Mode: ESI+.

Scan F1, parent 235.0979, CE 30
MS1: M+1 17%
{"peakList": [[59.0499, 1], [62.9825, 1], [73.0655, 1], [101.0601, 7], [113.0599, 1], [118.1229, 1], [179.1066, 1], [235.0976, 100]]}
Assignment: Low-mass fragments fit 118.1229 C6H16NO+, 113.0599 C6H9O2+, 101.0601 C5H9O2+, 73.0655 C4H9O+, 59.0499 C3H7O+. Eluted at 1.9 min.

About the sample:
Species: Homo sapiens
MS platform: Thermo Q Exactive Orbitrap
Study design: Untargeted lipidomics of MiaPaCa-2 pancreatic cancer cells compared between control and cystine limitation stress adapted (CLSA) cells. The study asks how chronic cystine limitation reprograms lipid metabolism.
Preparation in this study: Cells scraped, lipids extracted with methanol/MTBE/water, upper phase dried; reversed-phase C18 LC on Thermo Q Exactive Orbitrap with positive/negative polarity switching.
Run details: material: pancreatic cancer cells; strain: MiaPaCa-2; extract: methanol/MTBE/water lipid extraction (upper MTBE phase); chromatography: Reversed phase; Cadenza CD-C18 HPLC column (3.0 μm) 2.0 mm i.d. x 150 mm length (Imtakt, CD025)
Data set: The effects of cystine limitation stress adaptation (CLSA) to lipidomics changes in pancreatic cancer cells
